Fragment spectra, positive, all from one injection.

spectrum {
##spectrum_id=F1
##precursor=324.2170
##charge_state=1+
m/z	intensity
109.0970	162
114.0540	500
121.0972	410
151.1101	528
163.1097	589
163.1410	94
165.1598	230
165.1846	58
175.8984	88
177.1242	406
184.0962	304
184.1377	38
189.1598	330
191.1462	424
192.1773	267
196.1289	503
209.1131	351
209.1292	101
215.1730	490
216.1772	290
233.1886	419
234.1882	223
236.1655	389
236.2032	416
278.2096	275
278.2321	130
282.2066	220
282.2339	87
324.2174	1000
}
Likely formula C18H29NO4 ([M+H]+, ion C18H30NO4+). Some main peaks are unassigned, so the spectrum may be mixed. Elutes at 200 s.

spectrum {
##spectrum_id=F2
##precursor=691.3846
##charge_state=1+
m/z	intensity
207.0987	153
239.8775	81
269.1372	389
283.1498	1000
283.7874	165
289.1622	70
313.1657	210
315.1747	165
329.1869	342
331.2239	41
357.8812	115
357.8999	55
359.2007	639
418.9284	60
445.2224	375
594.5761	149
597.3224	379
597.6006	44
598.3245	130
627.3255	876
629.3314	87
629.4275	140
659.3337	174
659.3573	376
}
Best ion formula, uncertain: C42H51N4O5+. This scan alone may not settle the call. Elutes at 204 s.
Fragment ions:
  m/z 207.0987 C7H15N2O5+
  m/z 313.1657 C17H21N4O2+
  m/z 315.1747 C23H23O+
  m/z 359.2007 C25H27O2+
  m/z 445.2224 C26H29N4O3+
  m/z 597.3224 C39H41N4O2+
  m/z 659.3337 C41H45N3O5+•
  m/z 659.3573 C41H47N4O4+
Candidates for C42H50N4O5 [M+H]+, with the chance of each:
  CCC12CC3CC4(CN5CCC67C(=C(C(=O)OC)CC8(CCOC48)C56)Nc4ccccc47)CN4c5ccccc5C5(CCN(CC(O)C1O)C25)C34 0.04
  CCc1c(CC)c2cc3nc(cc4[nH]c(cc5nc(cc1[nH]2)C(=O)C5(CC)CC)c(CC)c4CC)C1=CCC(C(=O)OC)=C(C(=O)OC)C13CC 0.03
  CCc1c(CC)c2cc3nc(cc4[nH]c(cc5nc(cc1[nH]2)C(=O)C5(CC)CC)c(CC)c4CC)C1(CC)C3=CCC(C(=O)OC)=C1C(=O)OC 0.03
  none of these 0.90

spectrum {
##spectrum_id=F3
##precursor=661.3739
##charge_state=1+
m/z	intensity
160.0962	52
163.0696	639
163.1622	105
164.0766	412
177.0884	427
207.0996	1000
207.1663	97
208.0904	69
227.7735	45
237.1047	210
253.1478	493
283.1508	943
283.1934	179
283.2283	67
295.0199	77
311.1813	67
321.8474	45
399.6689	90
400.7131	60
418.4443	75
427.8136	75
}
Best ion formula, uncertain: C40H53O8+. This scan alone may not settle the call. Some main peaks are unassigned, so the spectrum may be mixed. Elutes at 201 s.

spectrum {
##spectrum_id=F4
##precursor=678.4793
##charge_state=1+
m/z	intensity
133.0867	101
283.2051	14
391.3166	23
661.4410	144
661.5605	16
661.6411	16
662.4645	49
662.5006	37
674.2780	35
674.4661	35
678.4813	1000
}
Best ion formula, uncertain: C35H68NO11+. This scan alone may not settle the call. Elutes at 278 s.

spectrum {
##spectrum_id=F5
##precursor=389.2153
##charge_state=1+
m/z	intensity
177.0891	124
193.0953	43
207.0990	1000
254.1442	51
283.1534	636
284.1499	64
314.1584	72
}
Likely formula C15H28N6O6 ([M+H]+, ion C15H29N6O6+). Elutes at 175 s.
Fragment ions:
  m/z 207.0990 C8H11N6O+
  m/z 254.1442 C7H20N5O5+
  m/z 283.1534 C13H21N3O4+•
Candidates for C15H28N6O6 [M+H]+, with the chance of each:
  COCN(COC)c1nc(N(COC)COC)nc(N2COC(C)OC2)n1 0.09
  COCN(CC=O)c1nc(N(COC)COC)nc(N(COC)COC)n1 0.06
  none of these 0.85

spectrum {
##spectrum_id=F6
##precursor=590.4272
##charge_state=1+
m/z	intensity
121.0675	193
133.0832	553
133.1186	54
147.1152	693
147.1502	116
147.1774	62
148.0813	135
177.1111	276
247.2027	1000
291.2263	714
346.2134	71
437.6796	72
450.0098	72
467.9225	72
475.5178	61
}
Best ion formula, uncertain: C31H60NO9+. This scan alone may not settle the call. Some main peaks are unassigned, so the spectrum may be mixed. Elutes at 281 s.

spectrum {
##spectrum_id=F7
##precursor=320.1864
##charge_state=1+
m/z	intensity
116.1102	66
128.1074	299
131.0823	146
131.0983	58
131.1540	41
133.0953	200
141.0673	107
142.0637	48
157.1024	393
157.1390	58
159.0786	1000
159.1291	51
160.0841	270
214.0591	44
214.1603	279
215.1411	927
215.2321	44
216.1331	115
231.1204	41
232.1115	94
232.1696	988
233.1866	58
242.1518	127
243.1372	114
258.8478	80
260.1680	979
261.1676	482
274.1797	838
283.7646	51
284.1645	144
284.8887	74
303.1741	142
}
Likely formula C18H25NO4 ([M+H]+, ion C18H26NO4+). Elutes at 176 s.

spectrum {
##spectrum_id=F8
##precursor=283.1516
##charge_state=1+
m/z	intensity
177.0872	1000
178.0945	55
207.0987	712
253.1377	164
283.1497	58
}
Ranked ion formulas (unconfirmed): C10H23N2O7+ (score 0.19, explains 73%). Elutes at 171 s.

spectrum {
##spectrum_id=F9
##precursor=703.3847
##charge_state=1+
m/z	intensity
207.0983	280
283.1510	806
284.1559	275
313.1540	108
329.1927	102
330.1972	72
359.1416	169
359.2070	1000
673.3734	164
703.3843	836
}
Losses from the precursor: CH2O to 673.3734. Ranked ion formulas (unconfirmed): C40H56NaO9+ (score 0.09, explains 81%). Elutes at 225 s.

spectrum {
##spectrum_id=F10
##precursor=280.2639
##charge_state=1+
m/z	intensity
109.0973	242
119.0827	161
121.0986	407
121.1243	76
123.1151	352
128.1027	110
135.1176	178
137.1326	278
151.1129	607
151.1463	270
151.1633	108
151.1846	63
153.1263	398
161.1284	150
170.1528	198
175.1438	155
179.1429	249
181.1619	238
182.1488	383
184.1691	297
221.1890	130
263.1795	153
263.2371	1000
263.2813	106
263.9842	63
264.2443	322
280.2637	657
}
Tentatively the lipid FA 18:2 amide (C18H33NO, [M+H]+). Elutes at 296 s.

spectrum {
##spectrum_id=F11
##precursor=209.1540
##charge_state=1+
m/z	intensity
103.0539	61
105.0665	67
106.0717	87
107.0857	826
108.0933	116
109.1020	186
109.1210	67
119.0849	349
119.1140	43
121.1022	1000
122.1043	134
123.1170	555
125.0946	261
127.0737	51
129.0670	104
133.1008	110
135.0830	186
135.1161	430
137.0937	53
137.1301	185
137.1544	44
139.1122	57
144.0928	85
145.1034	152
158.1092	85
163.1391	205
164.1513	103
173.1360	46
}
Likely formula C13H20O2 ([M+H]+, ion C13H21O2+). Elutes at 183 s.
Fragment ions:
  m/z 103.0539 C8H7+
  m/z 107.0857 C8H11+
  m/z 109.1020 C8H13+
  m/z 119.0849 C9H11+
  m/z 123.1170 C9H15+
  m/z 133.1008 C10H13+
  m/z 135.1161 C10H15+
  m/z 139.1122 C9H15O+
Candidates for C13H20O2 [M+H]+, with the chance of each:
  CC(=O)C=CC12OC1(C)CCCC2(C)C 0.34
  CC1=CC(=O)CC(C)(C)C1C=CC(C)O 0.06
  Carvyl propionate, C=C(C)C1CC=C(C)C(OC(=O)CC)C1 0.05
  none of these 0.55

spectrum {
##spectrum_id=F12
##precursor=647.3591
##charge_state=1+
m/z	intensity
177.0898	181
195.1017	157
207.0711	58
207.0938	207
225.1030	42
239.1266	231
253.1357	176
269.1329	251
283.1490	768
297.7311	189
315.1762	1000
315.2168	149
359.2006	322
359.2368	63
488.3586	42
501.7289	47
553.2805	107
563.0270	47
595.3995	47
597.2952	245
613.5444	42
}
Best ion formula, uncertain: C40H47N4O4+. This scan alone may not settle the call. Elutes at 189 s.
Fragment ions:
  m/z 177.0898 C11H13O2+
  m/z 195.1017 C11H15O3+
  m/z 225.1030 C14H13N2O+
  m/z 239.1266 C13H19O4+
  m/z 269.1329 C21H17+
  m/z 283.1490 C22H19+
  m/z 315.2168 C18H27N4O+
  m/z 359.2006 C25H27O2+
  m/z 359.2368 C26H31O+
  m/z 597.2952 C39H39N3O3+•
Candidates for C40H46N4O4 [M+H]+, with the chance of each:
  CCC12C=CCN3CCC4(c5ccccc5NC45OC4(CC)CC67CC(C(=O)OC)=C8Nc9ccccc9C8(CCN6C4C5C1)C7O)C32 0.14
  none of these 0.86

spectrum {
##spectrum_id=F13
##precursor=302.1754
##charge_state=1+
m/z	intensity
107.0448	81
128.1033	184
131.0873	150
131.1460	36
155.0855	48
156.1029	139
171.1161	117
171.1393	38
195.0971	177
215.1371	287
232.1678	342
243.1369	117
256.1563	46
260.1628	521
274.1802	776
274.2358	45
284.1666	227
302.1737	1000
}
Best ion formula, uncertain: C18H24NO3+. Elutes at 177 s.
Fragment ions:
  m/z 155.0855 C12H11+
  m/z 171.1161 C13H15+
  m/z 232.1678 C15H22NO+
  m/z 243.1369 C16H19O2+
  m/z 260.1628 C16H22NO2+
  m/z 274.1802 C17H24NO2+
  m/z 302.1737 C18H24NO3+ (precursor)

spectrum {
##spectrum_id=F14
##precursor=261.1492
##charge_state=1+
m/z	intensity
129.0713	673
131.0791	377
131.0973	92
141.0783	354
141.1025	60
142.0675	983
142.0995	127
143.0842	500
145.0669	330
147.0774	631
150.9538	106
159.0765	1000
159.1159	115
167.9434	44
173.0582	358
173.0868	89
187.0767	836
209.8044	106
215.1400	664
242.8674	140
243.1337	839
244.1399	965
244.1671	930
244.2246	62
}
Best ion formula, uncertain: C16H21O3+. Some main peaks are unassigned, so the spectrum may be mixed. Elutes at 194 s.

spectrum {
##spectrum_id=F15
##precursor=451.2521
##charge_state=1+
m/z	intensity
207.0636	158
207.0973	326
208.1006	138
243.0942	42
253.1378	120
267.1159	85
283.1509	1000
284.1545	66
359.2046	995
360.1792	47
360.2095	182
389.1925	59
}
Best ion formula, uncertain: C17H35N6O8+. Elutes at 182 s.
Fragment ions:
  m/z 253.1378 C9H21N2O6+
  m/z 283.1509 C10H23N2O7+
  m/z 359.2046 C14H27N6O5+
Candidates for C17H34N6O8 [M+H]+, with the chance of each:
  COCOCN(COC)c1nc(N(COC)COC)nc(N(COC)COCOC)n1 0.16
  none of these 0.84

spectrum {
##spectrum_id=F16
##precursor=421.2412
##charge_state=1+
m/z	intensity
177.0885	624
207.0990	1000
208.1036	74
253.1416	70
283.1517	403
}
Likely COCOCN(COC)c1nc(N(COC)COC)nc(N(COC)COC)n1 (C16H32N6O7, [M+H]+). Elutes at 173 s.
Fragment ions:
  m/z 177.0885 C7H9N6+
  m/z 207.0990 C8H11N6O+
Candidates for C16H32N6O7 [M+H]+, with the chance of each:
  COCOCN(COC)c1nc(N(COC)COC)nc(N(COC)COC)n1 0.76
  none of these 0.24

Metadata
Source: Salinispora pacifica
Instrument: 6520 Quadrupole Time-of-Flight LC/MS
Study design: Twenty-one Salinispora strains were grown in A1 medium in triplicate and extracted with ethyl acetate after 7 and 12 days of culture. The study profiles chemical diversity (chemotyping) across species and strains, with medium blanks as controls.
Strain: CNT_855
Setting: isolation site: Hawaii
Medium: A1 medium
Time: day 12
Extract: ethyl acetate
Dataset: Salinispora chemotyping project
Keywords: salinispora
MassIVE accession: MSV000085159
